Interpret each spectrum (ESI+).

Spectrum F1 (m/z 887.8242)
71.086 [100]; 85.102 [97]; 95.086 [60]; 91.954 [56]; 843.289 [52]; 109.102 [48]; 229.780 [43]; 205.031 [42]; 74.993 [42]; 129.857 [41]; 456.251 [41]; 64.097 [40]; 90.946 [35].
Best ion formula, uncertain: C57H108NO5+. What was isolated is the M+1 isotope of that ion. It comes off at 21.5 min. Collision energy 27.5.

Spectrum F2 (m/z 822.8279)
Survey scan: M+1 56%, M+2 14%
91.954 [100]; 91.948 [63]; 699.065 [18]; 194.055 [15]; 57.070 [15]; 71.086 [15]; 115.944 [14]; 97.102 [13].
Small ions: 97.102 C7H13+, 71.086 C5H11+, 57.070 C4H9+. Formula: undetermined. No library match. It comes off at 22.4 min. Collision energy 27.5.

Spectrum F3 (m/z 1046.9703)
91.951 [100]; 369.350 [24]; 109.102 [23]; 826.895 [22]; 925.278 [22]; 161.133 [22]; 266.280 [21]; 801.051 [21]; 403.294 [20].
Small ions: 161.133 C12H17+, 109.102 C8H13+. Formula: undetermined. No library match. It comes off at 21.8 min. Collision energy 27.5.

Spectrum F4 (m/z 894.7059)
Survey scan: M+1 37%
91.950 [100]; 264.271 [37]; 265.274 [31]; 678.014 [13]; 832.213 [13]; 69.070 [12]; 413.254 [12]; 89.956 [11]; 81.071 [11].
Small ions: 81.071 C6H9+, 69.070 C5H9+. Formula: undetermined. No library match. It comes off at 20.5 min. Collision energy 27.5.

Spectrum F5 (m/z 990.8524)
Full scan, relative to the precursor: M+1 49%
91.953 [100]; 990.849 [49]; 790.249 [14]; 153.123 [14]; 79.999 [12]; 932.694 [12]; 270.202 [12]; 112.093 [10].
Composition C63H114NaO6+; not identified further. What was isolated is the M+1 isotope of that ion. It comes off at 21.8 min. Collision energy 27.5.

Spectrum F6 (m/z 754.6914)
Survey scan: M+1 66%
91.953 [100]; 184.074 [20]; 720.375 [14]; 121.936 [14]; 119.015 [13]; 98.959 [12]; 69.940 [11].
Best ion formula, uncertain: C46H92NO6+. A better scan would help confirm this. Much of the strong signal is not assigned to this ion. It comes off at 19.6 min. Collision energy 27.5.

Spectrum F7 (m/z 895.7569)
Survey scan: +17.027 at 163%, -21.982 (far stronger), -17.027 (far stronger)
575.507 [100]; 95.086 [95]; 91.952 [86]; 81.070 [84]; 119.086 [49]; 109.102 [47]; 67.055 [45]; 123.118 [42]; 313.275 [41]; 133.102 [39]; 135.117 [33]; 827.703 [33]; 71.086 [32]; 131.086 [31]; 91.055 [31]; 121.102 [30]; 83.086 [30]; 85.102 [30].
Best ion formula, uncertain: C57H100NO6+. What was isolated is the M+1 isotope of that ion. Confidence 0.78. It comes off at 20.2 min. Collision energy 27.5.

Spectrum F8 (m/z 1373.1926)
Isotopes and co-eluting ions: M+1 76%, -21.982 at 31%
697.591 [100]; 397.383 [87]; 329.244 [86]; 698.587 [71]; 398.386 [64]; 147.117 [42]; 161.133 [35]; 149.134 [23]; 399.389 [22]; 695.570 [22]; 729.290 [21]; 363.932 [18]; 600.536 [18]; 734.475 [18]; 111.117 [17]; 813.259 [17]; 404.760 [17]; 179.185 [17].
Small ions: 161.133 C12H17+, 149.134 C11H17+, 147.117 C11H15+, 111.117 C8H15+. Formula: undetermined. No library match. It comes off at 21.7 min. Collision energy 27.5.

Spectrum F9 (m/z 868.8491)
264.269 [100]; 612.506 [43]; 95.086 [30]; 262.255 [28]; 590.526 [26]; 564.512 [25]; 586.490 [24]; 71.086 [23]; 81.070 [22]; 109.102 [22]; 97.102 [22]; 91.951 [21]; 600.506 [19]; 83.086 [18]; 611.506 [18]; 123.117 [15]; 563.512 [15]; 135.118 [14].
Small ions: 135.118 C10H15+, 123.117 C9H15+, 109.102 C8H13+, 97.102 C7H13+, 95.086 C7H11+, 83.086 C6H11+, 81.070 C6H9+, 71.086 C5H11+. Formula: undetermined. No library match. The spectrum may be mixed. It comes off at 21.0 min. Collision energy 27.5.

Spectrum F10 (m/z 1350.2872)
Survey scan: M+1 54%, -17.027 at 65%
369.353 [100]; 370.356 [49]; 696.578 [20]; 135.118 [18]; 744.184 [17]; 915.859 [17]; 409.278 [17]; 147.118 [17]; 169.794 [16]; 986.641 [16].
Small ions: 147.118 C11H15+, 135.118 C10H15+. Formula: undetermined. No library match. It comes off at 22.4 min. Collision energy 27.5.

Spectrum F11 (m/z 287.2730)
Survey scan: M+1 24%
287.274 [100] = C21H35+ (precursor); 91.952 [42]; 175.149 [25] = C13H19+ (loss of C8H16); 161.133 [20] = C12H17+ (loss of C9H18); 95.086 [16] = C7H11+ (loss of C14H24); 135.117 [12] = C10H15+ (loss of C11H20); 147.117 [12] = C11H15+ (loss of C10H20); 81.070 [10] = C6H9+; 259.767 [9].
Best ion formula, uncertain: C21H35+. Confidence 0.59. It comes off at 22.3 min. Collision energy 27.5.

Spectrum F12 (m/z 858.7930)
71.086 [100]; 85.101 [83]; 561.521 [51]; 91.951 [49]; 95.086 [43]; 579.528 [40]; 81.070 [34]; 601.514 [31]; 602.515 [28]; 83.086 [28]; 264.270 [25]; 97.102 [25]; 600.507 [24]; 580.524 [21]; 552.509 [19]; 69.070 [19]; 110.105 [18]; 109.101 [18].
Small ions: 109.101 C8H13+, 97.102 C7H13+, 95.086 C7H11+, 85.101 C6H13+, 83.086 C6H11+, 81.070 C6H9+, 71.086 C5H11+, 69.070 C5H9+. Formula: undetermined. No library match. The spectrum may be mixed. It comes off at 21.1 min. Collision energy 27.5.

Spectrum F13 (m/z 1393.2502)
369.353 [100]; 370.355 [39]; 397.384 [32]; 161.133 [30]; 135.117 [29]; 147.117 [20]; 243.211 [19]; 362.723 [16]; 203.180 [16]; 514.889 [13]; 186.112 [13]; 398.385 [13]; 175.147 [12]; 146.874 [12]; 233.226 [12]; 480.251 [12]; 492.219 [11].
Small ions: 161.133 C12H17+, 147.117 C11H15+, 135.117 C10H15+. Formula: undetermined. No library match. It comes off at 21.6 min. Collision energy 27.5.

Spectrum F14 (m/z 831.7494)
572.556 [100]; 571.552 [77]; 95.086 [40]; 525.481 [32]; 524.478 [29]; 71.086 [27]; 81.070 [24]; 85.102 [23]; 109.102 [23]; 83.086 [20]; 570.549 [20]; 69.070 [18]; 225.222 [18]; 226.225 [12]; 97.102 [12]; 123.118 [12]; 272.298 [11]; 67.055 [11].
Small ions: 123.118 C9H15+, 109.102 C8H13+, 97.102 C7H13+, 95.086 C7H11+, 85.102 C6H13+, 83.086 C6H11+, 81.070 C6H9+, 71.086 C5H11+, 69.070 C5H9+, 67.055 C5H7+. Formula: undetermined. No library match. The spectrum may be mixed. It comes off at 20.7 min. Collision energy 27.5.

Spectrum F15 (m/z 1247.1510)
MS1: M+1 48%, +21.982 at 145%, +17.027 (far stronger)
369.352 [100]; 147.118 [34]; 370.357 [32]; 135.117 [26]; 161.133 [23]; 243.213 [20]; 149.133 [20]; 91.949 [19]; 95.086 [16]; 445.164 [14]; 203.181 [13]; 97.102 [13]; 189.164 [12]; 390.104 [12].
Small ions: 161.133 C12H17+, 149.133 C11H17+, 147.118 C11H15+, 135.117 C10H15+, 97.102 C7H13+, 95.086 C7H11+. Formula: undetermined. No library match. It comes off at 21.6 min. Collision energy 27.5.

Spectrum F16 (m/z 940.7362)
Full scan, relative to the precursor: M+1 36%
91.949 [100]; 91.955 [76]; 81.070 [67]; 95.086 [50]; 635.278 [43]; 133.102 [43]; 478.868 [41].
Best ion formula, uncertain: C54H103NO9P+. Much of the strong signal is not assigned to this ion. It comes off at 18.8 min. Collision energy 27.5.

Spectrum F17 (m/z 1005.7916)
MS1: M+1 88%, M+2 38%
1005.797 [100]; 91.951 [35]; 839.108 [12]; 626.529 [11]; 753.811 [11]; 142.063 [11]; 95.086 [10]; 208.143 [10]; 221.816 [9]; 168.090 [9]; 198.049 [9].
Composition C65H106NaO6+; not identified further. This ion alone may not settle the call. It comes off at 20.6 min. Collision energy 27.5.

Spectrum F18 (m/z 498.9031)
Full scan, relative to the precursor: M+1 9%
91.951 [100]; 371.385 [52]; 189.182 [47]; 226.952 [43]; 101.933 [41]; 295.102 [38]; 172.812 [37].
Likely inorganic or metal-containing ion. A better scan would help confirm this. Confidence 0.78. It comes off at 22.5 min. Collision energy 27.5.

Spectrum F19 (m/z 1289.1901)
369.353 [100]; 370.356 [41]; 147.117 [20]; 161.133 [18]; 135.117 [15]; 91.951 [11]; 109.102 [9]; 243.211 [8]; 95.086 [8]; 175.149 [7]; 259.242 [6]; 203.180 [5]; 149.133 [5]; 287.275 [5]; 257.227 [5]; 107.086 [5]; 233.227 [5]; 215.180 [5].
Small ions: 161.133 C12H17+, 149.133 C11H17+, 147.117 C11H15+, 135.117 C10H15+, 109.102 C8H13+, 95.086 C7H11+. Formula: undetermined. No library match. It comes off at 21.6 min. Collision energy 27.5.

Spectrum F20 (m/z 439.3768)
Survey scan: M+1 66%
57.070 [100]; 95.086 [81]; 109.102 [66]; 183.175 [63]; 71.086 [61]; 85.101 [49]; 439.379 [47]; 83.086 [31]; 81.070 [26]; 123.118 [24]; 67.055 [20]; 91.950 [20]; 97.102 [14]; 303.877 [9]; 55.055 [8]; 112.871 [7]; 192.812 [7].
Small ions: 123.118 C9H15+, 109.102 C8H13+, 97.102 C7H13+, 95.086 C7H11+, 85.101 C6H13+, 83.086 C6H11+, 81.070 C6H9+, 71.086 C5H11+, 67.055 C5H7+, 57.070 C4H9+, 55.055 C4H7+. Formula: undetermined. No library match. It comes off at 19.5 min. Collision energy 27.5.

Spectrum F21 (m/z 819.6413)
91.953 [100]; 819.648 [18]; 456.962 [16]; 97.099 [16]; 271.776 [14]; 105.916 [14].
Best ion formula, uncertain: C51H88NaO6+. This ion alone may not settle the call. Much of the strong signal is not assigned to this ion. It comes off at 18.7 min. Collision energy 27.5.

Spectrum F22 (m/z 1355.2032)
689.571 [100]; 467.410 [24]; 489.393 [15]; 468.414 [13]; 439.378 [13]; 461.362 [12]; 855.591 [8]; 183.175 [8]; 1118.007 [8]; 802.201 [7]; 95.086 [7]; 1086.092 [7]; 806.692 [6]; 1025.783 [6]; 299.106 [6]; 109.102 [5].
Small ions: 109.102 C8H13+, 95.086 C7H11+. Formula: undetermined. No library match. It comes off at 17.7 min. Collision energy 27.5.

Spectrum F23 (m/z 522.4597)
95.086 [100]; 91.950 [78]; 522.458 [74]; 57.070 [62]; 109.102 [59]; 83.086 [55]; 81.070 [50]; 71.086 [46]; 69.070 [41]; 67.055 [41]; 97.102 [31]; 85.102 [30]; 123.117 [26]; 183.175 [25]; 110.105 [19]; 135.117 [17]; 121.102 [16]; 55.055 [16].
Best ion formula, uncertain: C33H61O4+. It comes off at 20.7 min. Collision energy 27.5.

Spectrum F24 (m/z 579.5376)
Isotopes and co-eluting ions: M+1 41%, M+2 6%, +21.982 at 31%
91.952 [100]; 57.071 [81] = C4H9+; 71.086 [74] = C5H11+; 579.538 [69] = C37H71O4+ (precursor); 95.086 [60] = C7H11+; 85.102 [59] = C6H13+; 81.070 [39] = C6H9+; 83.086 [32] = C6H11+; 109.102 [28] = C8H13+; 97.102 [25] = C7H13+; 251.227 [24]; 123.118 [24] = C9H15+; 69.070 [22] = C5H9+; 525.676 [22]; 285.326 [18].
Composition C37H71O4+; not identified further. Likely class: Glycerolipids. Confidence 1.00. It comes off at 22.5 min. Collision energy 27.5.

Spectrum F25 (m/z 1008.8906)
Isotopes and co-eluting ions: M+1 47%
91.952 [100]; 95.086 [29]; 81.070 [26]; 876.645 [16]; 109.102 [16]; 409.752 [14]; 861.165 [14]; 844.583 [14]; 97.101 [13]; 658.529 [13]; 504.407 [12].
Best ion formula, uncertain: C65H118NO6+. A better scan would help confirm this. Much of the strong signal is not assigned to this ion. It comes off at 21.5 min. Collision energy 27.5.

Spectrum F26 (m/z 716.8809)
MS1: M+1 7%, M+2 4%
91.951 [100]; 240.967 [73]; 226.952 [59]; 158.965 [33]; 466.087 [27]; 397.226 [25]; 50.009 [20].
Likely salt cluster ion: C11H12O20Na11+. Confidence 0.66. It comes off at 28.0 min. Collision energy 27.5.

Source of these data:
Mass spectrometer: Thermo Q Exactive Orbitrap
Run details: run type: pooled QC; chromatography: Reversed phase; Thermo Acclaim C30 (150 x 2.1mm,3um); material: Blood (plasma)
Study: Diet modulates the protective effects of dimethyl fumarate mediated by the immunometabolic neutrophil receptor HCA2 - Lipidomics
